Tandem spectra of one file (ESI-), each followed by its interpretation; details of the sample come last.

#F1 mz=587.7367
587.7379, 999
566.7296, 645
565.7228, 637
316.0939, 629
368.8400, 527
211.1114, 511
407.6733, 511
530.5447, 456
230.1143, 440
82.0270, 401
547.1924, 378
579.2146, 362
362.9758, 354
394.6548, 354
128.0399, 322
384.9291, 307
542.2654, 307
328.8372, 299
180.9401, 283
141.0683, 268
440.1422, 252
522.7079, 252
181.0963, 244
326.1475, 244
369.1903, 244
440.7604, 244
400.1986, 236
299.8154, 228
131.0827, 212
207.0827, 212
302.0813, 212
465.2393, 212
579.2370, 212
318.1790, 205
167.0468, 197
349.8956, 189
Reads as multiply charged ion. Another ion of the same compound would help confirm this. It comes off at 7.6 min. Collision energy 15.

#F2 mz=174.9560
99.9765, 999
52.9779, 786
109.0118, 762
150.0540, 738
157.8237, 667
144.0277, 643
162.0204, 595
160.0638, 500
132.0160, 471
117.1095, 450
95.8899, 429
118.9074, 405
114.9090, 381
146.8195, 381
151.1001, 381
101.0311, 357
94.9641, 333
Tentative composition CH5O6P2-. Some main peaks are unassigned, so the spectrum may be mixed. It comes off at 7.5 min. Collision energy 15.

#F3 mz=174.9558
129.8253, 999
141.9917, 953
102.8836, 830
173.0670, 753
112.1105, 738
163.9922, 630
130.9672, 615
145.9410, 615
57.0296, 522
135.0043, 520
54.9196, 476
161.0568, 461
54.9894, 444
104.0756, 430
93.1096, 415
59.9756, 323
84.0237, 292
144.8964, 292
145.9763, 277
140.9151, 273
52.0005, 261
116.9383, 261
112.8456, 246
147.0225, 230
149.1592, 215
Tentative composition CH5O6P2-. Some main peaks are unassigned, so the spectrum may be mixed. It comes off at 7.7 min. Collision energy 15.

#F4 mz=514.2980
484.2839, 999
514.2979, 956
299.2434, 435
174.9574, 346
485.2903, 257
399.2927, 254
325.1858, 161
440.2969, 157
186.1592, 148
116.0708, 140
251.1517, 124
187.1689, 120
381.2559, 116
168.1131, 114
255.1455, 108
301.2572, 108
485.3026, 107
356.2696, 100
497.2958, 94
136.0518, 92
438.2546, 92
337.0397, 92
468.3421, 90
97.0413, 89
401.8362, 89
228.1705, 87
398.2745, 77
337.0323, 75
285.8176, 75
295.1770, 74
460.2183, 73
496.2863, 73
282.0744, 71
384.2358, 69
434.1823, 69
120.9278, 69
Not annotated. It comes off at 7.8 min. Collision energy 15.

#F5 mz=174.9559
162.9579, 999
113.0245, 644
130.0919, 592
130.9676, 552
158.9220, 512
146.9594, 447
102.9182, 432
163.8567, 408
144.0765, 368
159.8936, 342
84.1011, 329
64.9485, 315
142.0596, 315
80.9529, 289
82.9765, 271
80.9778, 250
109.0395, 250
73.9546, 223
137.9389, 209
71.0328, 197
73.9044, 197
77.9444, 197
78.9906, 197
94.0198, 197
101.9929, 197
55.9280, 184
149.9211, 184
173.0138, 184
Tentative composition CH5O6P2-. Some main peaks are unassigned, so the spectrum may be mixed. It comes off at 7.8 min. Collision energy 15.

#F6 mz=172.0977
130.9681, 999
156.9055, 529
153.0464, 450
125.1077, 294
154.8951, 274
Tentative composition C8H14NO3-. Some main peaks are unassigned, so the spectrum may be mixed. It comes off at 7.8 min. Collision energy 15.

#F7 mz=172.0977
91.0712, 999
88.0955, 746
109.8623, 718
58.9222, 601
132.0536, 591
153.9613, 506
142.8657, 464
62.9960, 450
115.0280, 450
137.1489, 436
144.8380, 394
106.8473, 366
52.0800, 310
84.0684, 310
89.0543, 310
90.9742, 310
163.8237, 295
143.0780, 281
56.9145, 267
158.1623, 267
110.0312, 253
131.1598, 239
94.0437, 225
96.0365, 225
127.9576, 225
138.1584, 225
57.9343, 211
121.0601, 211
Tentative composition C8H14NO3-. Some main peaks are unassigned, so the spectrum may be mixed. It comes off at 7.8 min. Collision energy 15.

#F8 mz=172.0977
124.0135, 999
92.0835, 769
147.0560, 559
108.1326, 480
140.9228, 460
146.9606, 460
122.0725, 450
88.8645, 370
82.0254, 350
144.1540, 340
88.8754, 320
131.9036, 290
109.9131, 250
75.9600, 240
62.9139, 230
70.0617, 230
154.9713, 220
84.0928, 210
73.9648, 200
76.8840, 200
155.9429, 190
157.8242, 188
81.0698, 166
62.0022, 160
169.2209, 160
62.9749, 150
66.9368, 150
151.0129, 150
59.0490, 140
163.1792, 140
Tentative composition C8H14NO3-. Some main peaks are unassigned, so the spectrum may be mixed. It comes off at 7.7 min. Collision energy 15.

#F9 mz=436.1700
260.0548, 999
157.0989, 429 (C7H13N2O2-)
418.1627, 294 (C20H24N3O7- (H2O lost))
141.9370, 238
180.0669, 185 (C9H10NO3-)
289.8434, 182
419.1579, 166
109.0158, 141
292.1317, 141 (C14H18N3O4-)
241.0237, 132 (C9H7NO7-•)
119.0504, 125 (C8H7O-)
181.0198, 125
370.0665, 116
112.0867, 110
110.0249, 106 (C5H4NO2-)
181.0696, 103
130.0416, 100 (C7H4N3-)
163.0383, 94
184.8799, 94
360.1230, 75 (C17H18N3O6- (C3H8O2 lost))
436.1732, 75 (precursor)
216.8424, 69
157.0919, 66
150.0161, 66
147.9282, 63
299.8011, 60
154.0162, 56
166.9232, 56
93.0333, 53
196.2157, 53
392.0559, 53
216.0690, 53
191.9171, 50
280.8737, 50
113.0602, 47 (C6H9O2-)
167.8642, 47
Tentative composition C20H26N3O8-. It comes off at 7.4 min. Collision energy 15.

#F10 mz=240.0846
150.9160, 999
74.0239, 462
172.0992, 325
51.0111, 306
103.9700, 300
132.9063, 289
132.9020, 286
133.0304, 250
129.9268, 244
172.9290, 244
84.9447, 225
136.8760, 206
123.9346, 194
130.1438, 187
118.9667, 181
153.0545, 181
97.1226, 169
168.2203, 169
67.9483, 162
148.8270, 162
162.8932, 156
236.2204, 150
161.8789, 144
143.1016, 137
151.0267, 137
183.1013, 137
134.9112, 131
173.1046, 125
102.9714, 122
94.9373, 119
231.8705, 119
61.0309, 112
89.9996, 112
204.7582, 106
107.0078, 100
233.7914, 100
Tentative composition C9H15NNaO5-. Another ion of the same compound would help confirm this. Some main peaks are unassigned, so the spectrum may be mixed. It comes off at 7.8 min. Collision energy 15.

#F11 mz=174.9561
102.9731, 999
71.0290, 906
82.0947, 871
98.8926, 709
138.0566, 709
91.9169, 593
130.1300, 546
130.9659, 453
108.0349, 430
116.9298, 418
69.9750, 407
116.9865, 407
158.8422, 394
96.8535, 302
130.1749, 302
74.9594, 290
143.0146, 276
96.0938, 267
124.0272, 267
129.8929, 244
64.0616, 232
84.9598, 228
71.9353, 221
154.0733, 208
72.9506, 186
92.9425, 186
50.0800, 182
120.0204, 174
Tentative composition CH5O6P2-. Some main peaks are unassigned, so the spectrum may be mixed. It comes off at 7.4 min. Collision energy 15.

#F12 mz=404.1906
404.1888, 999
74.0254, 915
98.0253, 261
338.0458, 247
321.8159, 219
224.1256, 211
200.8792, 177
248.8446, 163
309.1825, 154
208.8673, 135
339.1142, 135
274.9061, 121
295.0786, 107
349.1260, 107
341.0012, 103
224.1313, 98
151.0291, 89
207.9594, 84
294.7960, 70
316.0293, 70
No confident match or formula. It comes off at 7.4 min. Collision energy 15.

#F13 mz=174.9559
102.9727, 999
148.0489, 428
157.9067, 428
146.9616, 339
Tentative composition CH5O6P2-. This scan alone may not settle the call. Some main peaks are unassigned, so the spectrum may be mixed. It comes off at 7.8 min. Collision energy 15.

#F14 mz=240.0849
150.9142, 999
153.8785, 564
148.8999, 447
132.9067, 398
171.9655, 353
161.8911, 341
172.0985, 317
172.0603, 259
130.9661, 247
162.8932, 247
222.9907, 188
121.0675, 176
Tentative composition C9H15NNaO5-. Another ion of the same compound would help confirm this. Some main peaks are unassigned, so the spectrum may be mixed. It comes off at 7.7 min. Collision energy 15.

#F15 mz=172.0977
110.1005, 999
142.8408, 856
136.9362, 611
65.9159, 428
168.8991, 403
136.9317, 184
Tentative composition C8H14NO3-. Some main peaks are unassigned, so the spectrum may be mixed. It comes off at 7.7 min. Collision energy 15.

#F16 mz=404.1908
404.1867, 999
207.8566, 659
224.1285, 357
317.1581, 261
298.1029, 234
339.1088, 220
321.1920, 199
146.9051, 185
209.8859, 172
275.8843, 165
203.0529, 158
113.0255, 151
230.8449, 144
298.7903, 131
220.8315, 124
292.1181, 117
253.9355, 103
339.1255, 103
Losses from the precursor: C6H12O6 to 224.1285. It comes off at 7.8 min. Collision energy 15.

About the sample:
Acquired on: Waters SYNAPT G2-S
